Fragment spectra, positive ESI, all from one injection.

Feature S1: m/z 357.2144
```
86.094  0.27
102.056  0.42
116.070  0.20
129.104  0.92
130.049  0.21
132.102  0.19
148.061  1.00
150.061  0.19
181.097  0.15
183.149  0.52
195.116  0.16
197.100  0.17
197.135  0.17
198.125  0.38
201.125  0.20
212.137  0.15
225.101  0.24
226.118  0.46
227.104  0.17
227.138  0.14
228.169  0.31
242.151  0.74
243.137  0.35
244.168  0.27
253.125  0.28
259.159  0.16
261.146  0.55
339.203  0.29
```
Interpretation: C16H29N4O5+; most likely C16H28N4O5 as [M+H]+. No structure assigned. This scan alone may not settle the call. RT = 2.2 min.
Possible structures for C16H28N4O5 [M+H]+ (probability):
Pro-Gln-Ile, CCC(C)C(NC(=O)C(CCC(N)=O)NC(=O)C1CCCN1)C(=O)O: 0.14
not listed: 0.86
Peak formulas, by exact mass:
102.056 C4H8NO2+
116.070 C5H10NO2+
129.104 C6H13N2O+
130.049 C5H8NO3+
132.102 C6H14NO2+
148.061 C5H10NO4+
181.097 C9H13N2O2+
183.149 C10H19N2O+
212.137 C10H18N3O2+
225.101 C14H13N2O+
226.118 C10H16N3O3+
227.138 C11H19N2O3+
228.169 C11H22N3O2+
242.151 C11H20N3O3+
339.203 C16H27N4O4+

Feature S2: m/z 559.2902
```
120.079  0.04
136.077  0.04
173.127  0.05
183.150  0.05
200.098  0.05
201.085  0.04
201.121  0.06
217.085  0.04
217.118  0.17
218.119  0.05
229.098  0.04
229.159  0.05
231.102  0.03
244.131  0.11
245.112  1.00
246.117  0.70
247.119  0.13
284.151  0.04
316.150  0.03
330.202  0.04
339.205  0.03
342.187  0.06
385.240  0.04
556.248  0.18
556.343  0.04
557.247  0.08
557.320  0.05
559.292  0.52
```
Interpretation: Best ion formula, uncertain: C24H43N6O7S+. RT = 2.4 min.
Possible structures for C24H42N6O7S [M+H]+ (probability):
CCC(C)C(NC(=O)C1CCCN1C(=O)C(N)CCSC)C(=O)NC(CCC(N)=O)C(=O)NC(C)C(=O)O: 0.12
CSCCC(N)C(=O)N1CCCC1C(=O)NC(CC(C)C)C(=O)NC(CCC(N)=O)C(=O)NC(C)C(=O)O (in silico): 0.05
not listed: 0.83
Peak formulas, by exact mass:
136.077 C8H10NO+
173.127 C8H17N2O2+
183.150 C10H19N2O+
559.292 C24H43N6O7S+ (precursor)

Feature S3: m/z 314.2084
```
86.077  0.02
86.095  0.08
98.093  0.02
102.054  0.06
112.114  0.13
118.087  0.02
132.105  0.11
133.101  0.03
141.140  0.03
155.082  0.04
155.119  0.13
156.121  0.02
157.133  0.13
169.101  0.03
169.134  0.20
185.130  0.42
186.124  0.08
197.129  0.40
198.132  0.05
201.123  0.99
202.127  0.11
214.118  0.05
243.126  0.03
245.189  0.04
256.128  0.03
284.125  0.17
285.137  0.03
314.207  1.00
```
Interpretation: The ion is C15H28N3O4+. Likely class: Carboxylic acids and derivatives. This scan alone may not settle the call. RT = 2.5 min.
Peak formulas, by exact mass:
86.095 C5H12N+
102.054 C4H8NO2+
155.082 C7H11N2O2+
155.119 C8H15N2O+
157.133 C8H17N2O+
169.134 C9H17N2O+
185.130 C9H17N2O2+
186.124 C8H16N3O2+
197.129 C10H17N2O2+
201.123 C9H17N2O3+
214.118 C9H16N3O3+
314.207 C15H28N3O4+ (precursor)

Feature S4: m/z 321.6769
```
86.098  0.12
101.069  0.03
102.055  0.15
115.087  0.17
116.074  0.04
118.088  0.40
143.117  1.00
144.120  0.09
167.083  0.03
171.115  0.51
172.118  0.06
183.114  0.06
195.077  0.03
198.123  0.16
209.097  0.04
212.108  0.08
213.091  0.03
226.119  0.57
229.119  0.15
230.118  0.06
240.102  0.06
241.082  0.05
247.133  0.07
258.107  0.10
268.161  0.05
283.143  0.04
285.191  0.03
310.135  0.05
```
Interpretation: Fragments with one fitting formula: 118.088 C5H12NO2+, 115.087 C5H11N2O+, 102.055 C4H8NO2+, 86.098 C5H12N+. RT = 2.5 min

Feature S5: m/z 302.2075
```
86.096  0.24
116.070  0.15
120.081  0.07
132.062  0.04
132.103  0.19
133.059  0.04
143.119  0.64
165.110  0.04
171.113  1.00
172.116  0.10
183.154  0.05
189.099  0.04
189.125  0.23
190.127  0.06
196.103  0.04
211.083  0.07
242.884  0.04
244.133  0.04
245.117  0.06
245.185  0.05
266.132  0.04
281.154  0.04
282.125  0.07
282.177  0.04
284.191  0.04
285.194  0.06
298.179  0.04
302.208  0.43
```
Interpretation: Best ion formula, uncertain: C14H28N3O4+. This scan alone may not settle the call. RT = 2.5 min.
Possible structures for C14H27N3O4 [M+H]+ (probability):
CC(C)CC(N)C(=O)NCC(=O)NC(CC(C)C)C(=O)O: 0.05
Gly-Leu-Leu, CC(C)CC(NC(=O)C(CC(C)C)NC(=O)CN)C(=O)O: 0.04
Gly-Leu-Ile, CCC(C)C(NC(=O)C(CC(C)C)NC(=O)CN)C(=O)O: 0.04
Gly-Ile-Leu, CCC(C)C(NC(=O)CN)C(=O)NC(CC(C)C)C(=O)O: 0.03
not listed: 0.84
Peak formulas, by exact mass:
86.096 C5H12N+
116.070 C5H10NO2+
120.081 C8H10N+
132.103 C6H14NO2+
143.119 C7H15N2O+
171.113 C8H15N2O2+
189.125 C8H17N2O3+
245.185 C12H25N2O3+
302.208 C14H28N3O4+ (precursor)

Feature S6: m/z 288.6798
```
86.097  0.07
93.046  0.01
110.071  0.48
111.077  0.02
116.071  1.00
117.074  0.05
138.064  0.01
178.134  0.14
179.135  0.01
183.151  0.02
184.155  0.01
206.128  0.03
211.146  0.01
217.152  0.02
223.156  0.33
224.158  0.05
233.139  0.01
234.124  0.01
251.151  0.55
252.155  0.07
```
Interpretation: Fragments with one fitting formula: 86.097 C5H12N+. RT = 2.5 min

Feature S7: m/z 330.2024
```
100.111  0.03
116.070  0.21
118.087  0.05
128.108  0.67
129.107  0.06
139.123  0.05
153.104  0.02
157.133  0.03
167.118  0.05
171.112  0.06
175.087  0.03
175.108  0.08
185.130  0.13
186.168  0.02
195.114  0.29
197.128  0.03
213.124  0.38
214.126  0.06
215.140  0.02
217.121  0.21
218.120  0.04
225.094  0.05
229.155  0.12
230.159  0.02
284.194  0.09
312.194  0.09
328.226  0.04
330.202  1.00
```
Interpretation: Best ion formula, uncertain: C15H28N3O5+. RT = 2.6 min.
Peak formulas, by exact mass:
116.070 C5H10NO2+
118.087 C5H12NO2+
128.108 C7H14NO+
139.123 C8H15N2+
157.133 C8H17N2O+
167.118 C9H15N2O+
171.112 C8H15N2O2+
175.087 C10H11N2O+
175.108 C7H15N2O3+
195.114 C10H15N2O2+
197.128 C10H17N2O2+
213.124 C10H17N2O3+
218.120 C13H16NO2+
229.155 C11H21N2O3+
284.194 C14H26N3O3+
312.194 C15H26N3O4+
330.202 C15H28N3O5+ (precursor)

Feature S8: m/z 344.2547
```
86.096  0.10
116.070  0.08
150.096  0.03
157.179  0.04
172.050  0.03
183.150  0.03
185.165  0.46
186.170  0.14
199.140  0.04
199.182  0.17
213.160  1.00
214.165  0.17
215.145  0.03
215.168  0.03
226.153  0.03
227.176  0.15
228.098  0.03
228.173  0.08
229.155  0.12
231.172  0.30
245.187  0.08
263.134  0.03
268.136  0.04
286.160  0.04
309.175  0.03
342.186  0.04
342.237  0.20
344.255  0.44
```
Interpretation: Tentatively Ile-Val-Leu, CCC(C)C(N)C(=O)NC(C(=O)NC(CC(C)C)C(=O)O)C(C)C or a related isomer (C17H33N3O4, [M+H]+). Likely class: Polypeptides. RT = 2.7 min.
Peak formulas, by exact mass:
86.096 C5H12N+
116.070 C5H10NO2+
185.165 C10H21N2O+
199.182 C11H23N2O+
213.160 C11H21N2O2+
227.176 C12H23N2O2+
228.173 C16H22N+
229.155 C11H21N2O3+
245.187 C12H25N2O3+
344.255 C17H34N3O4+ (precursor)

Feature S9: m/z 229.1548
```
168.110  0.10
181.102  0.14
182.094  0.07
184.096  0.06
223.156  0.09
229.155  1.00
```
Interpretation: The ion is C11H21N2O3+. This scan alone may not settle the call. RT = 2.7 min

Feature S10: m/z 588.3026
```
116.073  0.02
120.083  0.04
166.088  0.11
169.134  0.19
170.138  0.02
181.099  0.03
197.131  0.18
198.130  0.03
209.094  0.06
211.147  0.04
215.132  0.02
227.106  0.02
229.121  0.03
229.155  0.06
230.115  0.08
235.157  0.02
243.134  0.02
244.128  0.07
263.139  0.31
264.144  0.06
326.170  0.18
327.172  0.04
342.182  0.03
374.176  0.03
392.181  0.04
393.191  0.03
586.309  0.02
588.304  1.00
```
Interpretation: Likely CC(C)C(NC(=O)C1CCCN1)C(=O)NC(CCC(=O)O)C(=O)N1CCCC1C(=O)NC(Cc1ccccc1)C(=O)O or a close isomer (C29H41N5O8, [M+H]+). Likely class: Polypeptides. RT = 2.8 min.
Possible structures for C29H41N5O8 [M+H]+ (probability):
CC(C)C(NC(=O)C1CCCN1)C(=O)NC(CCC(=O)O)C(=O)N1CCCC1C(=O)NC(Cc1ccccc1)C(=O)O: 0.76
not listed: 0.24
Peak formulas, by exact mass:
169.134 C9H17N2O+
181.099 C14H13+
197.131 C15H17+
211.147 C16H19+
227.106 C15H15O2+
229.121 C15H17O2+
229.155 C11H21N2O3+
235.157 C12H19N4O+
243.134 C11H19N2O4+
263.139 C14H19N2O3+
342.182 C19H24N3O3+
374.176 C17H28NO8+
588.304 C29H42N5O8+ (precursor)

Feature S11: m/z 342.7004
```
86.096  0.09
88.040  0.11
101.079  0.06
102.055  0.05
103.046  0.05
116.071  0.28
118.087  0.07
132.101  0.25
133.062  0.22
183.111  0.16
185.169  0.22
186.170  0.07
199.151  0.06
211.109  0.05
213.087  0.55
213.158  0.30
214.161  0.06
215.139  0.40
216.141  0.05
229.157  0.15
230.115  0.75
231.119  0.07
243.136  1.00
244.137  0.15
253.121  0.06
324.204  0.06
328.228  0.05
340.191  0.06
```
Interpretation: Fragments with one fitting formula: 118.087 C5H12NO2+, 116.071 C5H10NO2+, 102.055 C4H8NO2+, 88.040 C3H6NO2+, 86.096 C5H12N+. RT = 2.8 min

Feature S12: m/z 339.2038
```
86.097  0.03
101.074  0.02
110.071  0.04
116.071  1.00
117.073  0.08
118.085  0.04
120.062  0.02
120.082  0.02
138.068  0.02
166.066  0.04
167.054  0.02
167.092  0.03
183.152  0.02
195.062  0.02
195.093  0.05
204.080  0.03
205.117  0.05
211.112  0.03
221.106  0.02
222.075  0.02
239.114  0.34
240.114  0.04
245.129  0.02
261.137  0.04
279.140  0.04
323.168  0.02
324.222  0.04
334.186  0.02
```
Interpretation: Best ion formula, uncertain: C16H27N4O4+. RT = 2.8 min.
Peak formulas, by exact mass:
116.071 C5H10NO2+
166.066 C12H8N+
195.093 C13H11N2+
205.117 C8H17N2O4+
239.114 C10H15N4O3+
240.114 C14H14N3O+

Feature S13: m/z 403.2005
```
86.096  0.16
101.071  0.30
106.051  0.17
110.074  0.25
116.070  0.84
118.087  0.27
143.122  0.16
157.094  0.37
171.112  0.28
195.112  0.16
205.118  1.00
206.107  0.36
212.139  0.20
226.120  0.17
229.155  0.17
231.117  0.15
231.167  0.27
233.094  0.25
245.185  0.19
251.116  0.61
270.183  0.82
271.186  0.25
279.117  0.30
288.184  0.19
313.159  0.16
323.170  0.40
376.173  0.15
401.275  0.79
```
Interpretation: Fragments with one fitting formula: 118.087 C5H12NO2+, 116.070 C5H10NO2+, 101.071 C4H9N2O+, 86.096 C5H12N+. RT = 2.8 min

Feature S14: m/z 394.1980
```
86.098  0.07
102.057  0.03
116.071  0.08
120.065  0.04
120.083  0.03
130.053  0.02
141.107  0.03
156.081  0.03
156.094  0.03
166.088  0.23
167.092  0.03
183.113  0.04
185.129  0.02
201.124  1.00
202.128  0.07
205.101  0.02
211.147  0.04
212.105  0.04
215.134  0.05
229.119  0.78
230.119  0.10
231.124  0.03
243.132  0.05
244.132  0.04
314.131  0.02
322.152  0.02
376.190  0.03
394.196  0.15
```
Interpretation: Tentatively Asp-Ile-Phe, CCC(C)C(NC(=O)C(N)CC(=O)O)C(=O)NC(Cc1ccccc1)C(=O)O or a related isomer (C19H27N3O6, [M+H]+). RT = 2.8 min.
Possible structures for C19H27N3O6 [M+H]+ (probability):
Asp-Ile-Phe, CCC(C)C(NC(=O)C(N)CC(=O)O)C(=O)NC(Cc1ccccc1)C(=O)O: 0.06
Asp-Leu-Phe, CC(C)CC(NC(=O)C(N)CC(=O)O)C(=O)NC(Cc1ccccc1)C(=O)O: 0.04
not listed: 0.90
Peak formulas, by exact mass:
86.098 C5H12N+
116.071 C5H10NO2+
166.088 C9H12NO2+
201.124 C9H17N2O3+
229.119 C10H17N2O4+
243.132 C11H19N2O4+
394.196 C19H28N3O6+ (precursor)

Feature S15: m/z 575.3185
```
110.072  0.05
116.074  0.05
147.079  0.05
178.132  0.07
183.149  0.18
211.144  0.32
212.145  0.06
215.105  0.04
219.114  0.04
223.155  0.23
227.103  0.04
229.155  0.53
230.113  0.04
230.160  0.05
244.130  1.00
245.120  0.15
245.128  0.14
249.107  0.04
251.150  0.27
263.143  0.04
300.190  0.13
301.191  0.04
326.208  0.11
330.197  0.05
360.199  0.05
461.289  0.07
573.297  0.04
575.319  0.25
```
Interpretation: C26H44N6NaO7+; most likely C26H44N6O7 as [M+Na]+. No structure assigned. This ion alone may not settle the call. RT = 2.8 min.
Peak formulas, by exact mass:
110.072 C5H8N3+
183.149 C10H19N2O+
575.319 C26H44N6NaO7+ (precursor)

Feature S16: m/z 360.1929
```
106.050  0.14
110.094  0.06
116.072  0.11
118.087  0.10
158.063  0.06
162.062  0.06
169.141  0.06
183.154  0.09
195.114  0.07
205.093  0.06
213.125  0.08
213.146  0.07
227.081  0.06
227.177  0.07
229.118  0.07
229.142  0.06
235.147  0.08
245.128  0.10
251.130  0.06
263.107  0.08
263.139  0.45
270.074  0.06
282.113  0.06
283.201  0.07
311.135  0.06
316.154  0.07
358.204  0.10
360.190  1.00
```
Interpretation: Fragments with one fitting formula: 118.087 C5H12NO2+, 116.072 C5H10NO2+. RT = 3.0 min

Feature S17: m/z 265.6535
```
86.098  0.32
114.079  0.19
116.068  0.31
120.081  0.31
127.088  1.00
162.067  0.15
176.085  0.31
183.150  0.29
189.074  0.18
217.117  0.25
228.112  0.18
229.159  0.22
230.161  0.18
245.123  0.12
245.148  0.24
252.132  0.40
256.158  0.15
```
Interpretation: Not annotated. RT = 3.2 min

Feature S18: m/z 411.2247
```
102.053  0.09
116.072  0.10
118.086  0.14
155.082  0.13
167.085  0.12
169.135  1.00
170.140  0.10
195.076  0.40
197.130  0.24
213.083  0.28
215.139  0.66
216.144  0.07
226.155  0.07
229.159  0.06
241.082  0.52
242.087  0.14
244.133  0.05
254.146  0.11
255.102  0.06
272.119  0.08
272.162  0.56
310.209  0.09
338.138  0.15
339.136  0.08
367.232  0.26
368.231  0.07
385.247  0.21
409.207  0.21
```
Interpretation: Fragments with one fitting formula: 169.135 C9H17N2O+, 118.086 C5H12NO2+, 116.072 C5H10NO2+. RT = 3.2 min

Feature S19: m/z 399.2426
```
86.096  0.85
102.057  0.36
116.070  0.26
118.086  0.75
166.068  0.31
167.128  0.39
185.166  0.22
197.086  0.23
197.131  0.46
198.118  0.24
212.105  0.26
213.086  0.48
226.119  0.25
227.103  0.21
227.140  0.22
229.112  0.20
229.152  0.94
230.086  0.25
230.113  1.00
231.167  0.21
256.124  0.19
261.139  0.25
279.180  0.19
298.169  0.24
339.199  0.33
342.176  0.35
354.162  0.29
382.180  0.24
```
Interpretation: Fragments with one fitting formula: 118.086 C5H12NO2+, 116.070 C5H10NO2+, 102.057 C4H8NO2+, 86.096 C5H12N+. RT = 3.2 min

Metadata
Source: Staphylococcus capitis
Mass spectrometer: maXis
Study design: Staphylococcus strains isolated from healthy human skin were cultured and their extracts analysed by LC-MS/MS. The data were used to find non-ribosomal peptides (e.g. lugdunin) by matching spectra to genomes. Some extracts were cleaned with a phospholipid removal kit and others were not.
This injection: setting: healthy human skin isolate; material: bacterial culture supernatant extract; extract: methanol; medium: Tryptic Soy Broth
Project: Staphylococcus healthy skin isolates
MassIVE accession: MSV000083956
